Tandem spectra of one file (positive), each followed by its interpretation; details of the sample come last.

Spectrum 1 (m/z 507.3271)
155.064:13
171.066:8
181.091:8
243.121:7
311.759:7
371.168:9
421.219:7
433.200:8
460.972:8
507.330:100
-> Ion formula probably C29H47O7+. This scan alone may not settle the call. It comes off at 6.3 min.

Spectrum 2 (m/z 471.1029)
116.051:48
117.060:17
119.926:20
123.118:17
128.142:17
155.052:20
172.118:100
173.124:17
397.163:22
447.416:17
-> Fragments with one fitting formula: 128.142 C8H18N+, 123.118 C9H15+. Formula: undetermined. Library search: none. It comes off at 7.7 min.

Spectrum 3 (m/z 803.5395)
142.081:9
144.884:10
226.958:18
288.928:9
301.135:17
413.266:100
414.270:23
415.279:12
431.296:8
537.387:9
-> Ion formula probably C48H76NaO8+. It comes off at 8.1 min.
Annotated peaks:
415.279 C24H40NaO4+
537.387 C33H54NaO4+

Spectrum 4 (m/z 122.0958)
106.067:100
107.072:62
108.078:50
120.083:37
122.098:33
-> Ion formula C8H12N+; adduct and structure open. This scan alone may not settle the call. Much of the strong signal is not assigned to this ion. It comes off at 7.8 min.

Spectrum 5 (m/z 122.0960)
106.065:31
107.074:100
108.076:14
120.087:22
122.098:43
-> [M+H]+ of C8H11N; best candidate, uncertain: N,N-Dimethylaniline, CN(C)c1ccccc1. Likely class: Pyridines and derivatives. It comes off at 8.3 min.
Ranked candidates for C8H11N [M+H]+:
N,N-Dimethylaniline, CN(C)c1ccccc1 57%
2,4,6-Trimethylpyridine, Cc1cc(C)nc(C)c1 5%
not listed 38%
Annotated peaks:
106.065 C7H8N+ loss of CH4
122.098 C8H12N+ (precursor)

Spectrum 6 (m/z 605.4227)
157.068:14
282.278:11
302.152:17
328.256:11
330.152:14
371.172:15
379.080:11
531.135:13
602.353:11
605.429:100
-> Ion formula probably C30H62NaO10+. This ion alone may not settle the call. It comes off at 6.5 min.

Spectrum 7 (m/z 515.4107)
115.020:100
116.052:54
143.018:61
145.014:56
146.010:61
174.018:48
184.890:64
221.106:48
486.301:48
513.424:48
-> Ion formula probably C30H59O4S+. Much of the strong signal is not assigned to this ion. It comes off at 7.7 min.

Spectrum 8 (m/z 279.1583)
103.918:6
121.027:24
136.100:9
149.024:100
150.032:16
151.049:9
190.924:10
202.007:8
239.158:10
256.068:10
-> Likely formula C16H22O4 ([M+H]+, ion C16H23O4+). Likely class: Benzene and substituted derivatives. It comes off at 6.3 min.
Ranked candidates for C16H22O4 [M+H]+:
Dibutyl phthalate, CCCCOC(=O)c1ccccc1C(=O)OCCCC 44%
Diisobutyl phthalate, CC(C)COC(=O)c1ccccc1C(=O)OCC(C)C 5%
not listed 51%
Annotated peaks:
121.027 C7H5O2+
149.024 C8H5O3+

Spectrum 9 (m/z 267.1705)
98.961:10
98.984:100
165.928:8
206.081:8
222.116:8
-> Ion formula probably C12H28O4P+. It comes off at 5.8 min.
Ranked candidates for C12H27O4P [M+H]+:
Tributyl phosphate, CCCCOP(=O)(OCCCC)OCCCC 26%
Triisobutyl phosphate, CC(C)COP(=O)(OCC(C)C)OCC(C)C 4%
not listed 70%
Annotated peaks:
98.984 H4O4P+

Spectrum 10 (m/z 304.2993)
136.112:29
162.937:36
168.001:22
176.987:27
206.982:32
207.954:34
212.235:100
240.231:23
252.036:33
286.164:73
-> Ion formula probably C21H38N+. Much of the strong signal is not assigned to this ion. It comes off at 8.2 min.

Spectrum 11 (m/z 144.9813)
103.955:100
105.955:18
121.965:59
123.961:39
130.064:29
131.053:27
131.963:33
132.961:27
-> Likely inorganic or metal-containing ion. It comes off at 8.6 min.

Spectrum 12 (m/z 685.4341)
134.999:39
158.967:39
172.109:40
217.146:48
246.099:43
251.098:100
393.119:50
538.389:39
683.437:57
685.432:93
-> Ion formula probably C42H63NaO4P+. This ion alone may not settle the call. It comes off at 8.5 min.

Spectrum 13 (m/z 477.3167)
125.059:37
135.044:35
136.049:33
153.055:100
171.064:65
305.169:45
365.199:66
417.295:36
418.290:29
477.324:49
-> Ion formula probably C26H46NaO6+. This scan alone may not settle the call. It comes off at 8.0 min.

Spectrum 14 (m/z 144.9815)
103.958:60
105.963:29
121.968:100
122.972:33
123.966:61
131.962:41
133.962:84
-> Likely inorganic or metal-containing ion. It comes off at 7.9 min.

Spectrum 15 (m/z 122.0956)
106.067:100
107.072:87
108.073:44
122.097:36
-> [M+H]+ of C8H11N; best candidate, uncertain: N,N-Dimethylaniline, CN(C)c1ccccc1. Likely class: Pyridines and derivatives. It comes off at 8.3 min.
Ranked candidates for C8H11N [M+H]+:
N,N-Dimethylaniline, CN(C)c1ccccc1 59%
2,4,6-Trimethylpyridine, Cc1cc(C)nc(C)c1 5%
not listed 36%
Annotated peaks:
106.067 C7H8N+ loss of CH4
122.097 C8H12N+ (precursor)

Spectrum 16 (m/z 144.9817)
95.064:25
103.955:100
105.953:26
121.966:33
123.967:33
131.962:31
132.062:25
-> Likely inorganic or metal-containing ion. It comes off at 7.6 min.

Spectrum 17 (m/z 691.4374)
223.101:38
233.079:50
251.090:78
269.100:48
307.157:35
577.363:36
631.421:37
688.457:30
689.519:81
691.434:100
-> Precursor loses C2H4O2 to 631.421. Formula: undetermined. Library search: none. It comes off at 8.5 min.

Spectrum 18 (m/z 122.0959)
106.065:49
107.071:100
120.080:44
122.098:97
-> [M+H]+ of C8H11N; best candidate, uncertain: N,N-Dimethylaniline, CN(C)c1ccccc1. It comes off at 8.2 min.

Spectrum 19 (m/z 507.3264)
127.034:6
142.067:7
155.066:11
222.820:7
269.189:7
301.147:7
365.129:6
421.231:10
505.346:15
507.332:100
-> Ion formula probably C29H47O7+. This scan alone may not settle the call. It comes off at 6.4 min.

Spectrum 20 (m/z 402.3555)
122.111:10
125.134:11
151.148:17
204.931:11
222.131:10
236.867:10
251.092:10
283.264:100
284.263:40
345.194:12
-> Ion formula probably C23H48NO4+. This scan alone may not settle the call. It comes off at 5.9 min.
Annotated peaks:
125.134 C9H17+
151.148 C11H19+
283.264 C18H35O2+
284.263 C17H34NO2+

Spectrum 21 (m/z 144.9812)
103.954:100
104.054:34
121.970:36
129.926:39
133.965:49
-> Ion formula probably C5H2N2NaS+. This scan alone may not settle the call. Much of the strong signal is not assigned to this ion. It comes off at 7.0 min.

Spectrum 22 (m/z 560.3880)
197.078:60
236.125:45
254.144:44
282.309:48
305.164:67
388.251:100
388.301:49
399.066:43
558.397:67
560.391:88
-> Likely formula C31H55NO6 ([M+Na]+, ion C31H55NNaO6+). This scan alone may not settle the call. It comes off at 8.0 min.
Annotated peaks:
197.078 C8H14NaO4+
236.125 C11H19NNaO3+
388.251 C21H35NNaO4+
388.301 C28H38N+
560.391 C31H55NNaO6+ (precursor)

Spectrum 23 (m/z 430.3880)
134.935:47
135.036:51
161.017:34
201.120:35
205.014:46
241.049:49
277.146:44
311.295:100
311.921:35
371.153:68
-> Ion formula probably C25H52NO4+. This scan alone may not settle the call. Much of the strong signal is not assigned to this ion. It comes off at 6.4 min.

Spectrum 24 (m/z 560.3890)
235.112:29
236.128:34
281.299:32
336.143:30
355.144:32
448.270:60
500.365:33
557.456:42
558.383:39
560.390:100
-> Ion formula probably C31H55NNaO6+. This scan alone may not settle the call. It comes off at 8.1 min.

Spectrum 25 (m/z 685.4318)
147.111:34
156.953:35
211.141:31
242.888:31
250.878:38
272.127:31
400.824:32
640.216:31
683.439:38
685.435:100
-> Ion formula probably C42H63NaO4P+. This ion alone may not settle the call. Much of the strong signal is not assigned to this ion. It comes off at 8.5 min.

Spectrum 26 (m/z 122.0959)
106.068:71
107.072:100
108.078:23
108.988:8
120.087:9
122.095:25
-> Likely formula C8H11N ([M+H]+, ion C8H12N+). This scan alone may not settle the call. It comes off at 8.3 min.
Ranked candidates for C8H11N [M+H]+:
N,N-Dimethylaniline, CN(C)c1ccccc1 32%
2,4,6-Trimethylpyridine, Cc1cc(C)nc(C)c1 10%
not listed 58%

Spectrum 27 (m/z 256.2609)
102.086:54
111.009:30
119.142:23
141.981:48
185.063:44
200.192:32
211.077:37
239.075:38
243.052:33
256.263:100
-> Ion formula probably C16H34NO+. This scan alone may not settle the call. Much of the strong signal is not assigned to this ion. It comes off at 7.0 min.

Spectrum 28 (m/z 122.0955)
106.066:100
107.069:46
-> [M+H]+ of C8H11N; best candidate, uncertain: N,N-Dimethylaniline, CN(C)c1ccccc1. Likely class: Pyridines and derivatives. It comes off at 7.5 min.
Ranked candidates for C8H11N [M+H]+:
N,N-Dimethylaniline, CN(C)c1ccccc1 58%
2,4,6-Trimethylpyridine, Cc1cc(C)nc(C)c1 5%
not listed 37%
Annotated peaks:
106.066 C7H8N+ loss of CH4

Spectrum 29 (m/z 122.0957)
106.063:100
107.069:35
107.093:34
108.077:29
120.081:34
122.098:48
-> Ion formula C8H12N+; adduct and structure open. This scan alone may not settle the call. Much of the strong signal is not assigned to this ion. It comes off at 7.9 min.

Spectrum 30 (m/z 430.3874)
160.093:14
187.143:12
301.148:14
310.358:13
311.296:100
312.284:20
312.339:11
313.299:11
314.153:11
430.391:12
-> Ion formula probably C25H52NO4+. This scan alone may not settle the call. It comes off at 6.3 min.
Annotated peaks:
311.296 C20H39O2+
430.391 C25H52NO4+ (precursor)

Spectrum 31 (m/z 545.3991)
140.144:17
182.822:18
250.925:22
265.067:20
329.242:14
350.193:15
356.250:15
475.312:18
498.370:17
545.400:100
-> Fragments with one fitting formula: 140.144 C9H18N+. Formula: undetermined. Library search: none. It comes off at 7.0 min.

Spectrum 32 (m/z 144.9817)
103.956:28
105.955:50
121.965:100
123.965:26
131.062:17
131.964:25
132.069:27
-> Likely inorganic or metal-containing ion. It comes off at 8.5 min.

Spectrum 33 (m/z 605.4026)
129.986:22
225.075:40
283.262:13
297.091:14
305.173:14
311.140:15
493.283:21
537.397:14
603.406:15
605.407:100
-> Ion formula probably C33H58NaO8+. This scan alone may not settle the call. It comes off at 8.5 min.

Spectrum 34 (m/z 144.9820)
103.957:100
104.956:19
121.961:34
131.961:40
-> Ion formula probably C2H7ClO3P+. This scan alone may not settle the call. Much of the strong signal is not assigned to this ion. It comes off at 7.3 min.

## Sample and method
MS platform: maXis
Run type: standard
Method: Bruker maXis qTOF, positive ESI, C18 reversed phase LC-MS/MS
Project: NIH Natural Products Library
Repository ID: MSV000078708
